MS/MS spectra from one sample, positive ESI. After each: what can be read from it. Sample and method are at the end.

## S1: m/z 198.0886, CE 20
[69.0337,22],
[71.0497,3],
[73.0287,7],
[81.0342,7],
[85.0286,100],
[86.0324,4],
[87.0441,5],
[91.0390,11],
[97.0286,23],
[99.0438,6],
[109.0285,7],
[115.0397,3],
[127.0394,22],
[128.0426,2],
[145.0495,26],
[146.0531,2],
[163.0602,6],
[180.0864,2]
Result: Fragments with one fitting formula: 91.0390 C3H7O3+, 87.0441 C4H7O2+, 85.0286 C4H5O2+, 73.0287 C3H5O2+. Ranked ion formulas (unconfirmed): C8H12N3O3+ (score 0.26, explains 85%); C6H17NO4P+ (score 0.10, explains 76%). tR 582 s.

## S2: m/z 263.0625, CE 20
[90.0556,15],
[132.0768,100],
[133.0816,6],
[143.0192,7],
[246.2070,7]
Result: Fragments with one fitting formula: 90.0556 C3H8NO2+. Ranked ion formulas (unconfirmed): C7H11N4O7+ (score 0.17, explains 77%). The spectrum may be mixed. tR 583 s.

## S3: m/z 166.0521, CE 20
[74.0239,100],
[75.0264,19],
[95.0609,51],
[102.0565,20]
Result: [M+H]+ of C5H11NO3S; best candidate, uncertain: Methionine sulfoxide, C[S+]([O-])CCC(N)C(=O)O. This scan alone may not settle the call. (p = 0.62). tR 585 s.
Chance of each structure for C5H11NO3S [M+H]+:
- Methionine sulfoxide, C[S+]([O-])CCC(N)C(=O)O: 0.62
- not listed: 0.38
Assigned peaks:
- 74.0239 = C2H4NO2+ (C3H8OS lost)

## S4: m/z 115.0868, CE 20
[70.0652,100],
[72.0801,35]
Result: Ion C5H11N2O+, likely [M+H]+ of C5H10N2O; structure open. Likely class: Carboxylic acids and derivatives. (p = 0.97). tR 587 s.
Assigned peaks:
- 72.0801 = C4H10N+ (HNCO lost)
- 70.0652 = C4H8N+ (CH3NO lost)

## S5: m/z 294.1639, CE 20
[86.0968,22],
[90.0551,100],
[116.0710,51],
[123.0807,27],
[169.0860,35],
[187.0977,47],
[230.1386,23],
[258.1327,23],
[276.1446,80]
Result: Fragments with one fitting formula: 90.0551 C3H8NO2+, 86.0968 C5H12N+. tR 592 s.

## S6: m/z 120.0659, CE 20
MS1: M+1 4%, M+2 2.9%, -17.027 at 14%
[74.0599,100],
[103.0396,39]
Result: Ion C4H10NO3+, likely [M+H]+ of C4H9NO3; structure open. Likely class: Carboxylic acids and derivatives. This scan alone may not settle the call. (p = 0.85). tR 593 s.
Chance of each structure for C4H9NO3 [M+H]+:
- threonine, CC(O)C(N)C(=O)O: 0.29
- alpha-Methylserine, CC(N)(CO)C(=O)O: 0.08
- 2,2-dihydroxy-N-methylpropanamide, CNC(=O)C(C)(O)O: 0.05
- not listed: 0.58
Assigned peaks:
- 103.0396 = C4H7O3+ (NH3 lost)
- 74.0599 = C3H8NO+ (CH2O2 lost)

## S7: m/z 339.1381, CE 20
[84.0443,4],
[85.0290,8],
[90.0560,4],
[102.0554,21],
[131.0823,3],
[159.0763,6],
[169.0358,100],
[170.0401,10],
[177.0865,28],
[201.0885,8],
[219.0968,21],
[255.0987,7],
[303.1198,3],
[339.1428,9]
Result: Neutral losses: C6H10O5 to 177.0865. Fragments with one fitting formula: 102.0554 C4H8NO2+, 85.0290 C4H5O2+. tR 597 s.

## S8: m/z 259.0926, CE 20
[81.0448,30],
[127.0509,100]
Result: Ion C10H15N2O6+, likely [M+H]+ of C10H14N2O6; structure open. (p = 0.97). tR 598 s.
Chance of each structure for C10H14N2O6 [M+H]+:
- Imidazoleacetic acid riboside, O=C(O)Cc1cn(C2OC(CO)C(O)C2O)cn1: 0.45
- not listed: 0.55
Assigned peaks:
- 127.0509 = C5H7N2O2+
- 81.0448 = C4H5N2+

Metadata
Organism or sample type: Homo sapiens
MS platform: Bruker Impact II QqTOF
This injection: method: HILIC; SeQuant ZIC-pHILIC Column; Bruker Impact II QqTOF; clinical group: decompensated NAFLD-related cirrhosis; material: serum; chromatography: HILIC; SeQuant ZIC-pHILIC Column
Project: Cirrhosis-related metabolomics study
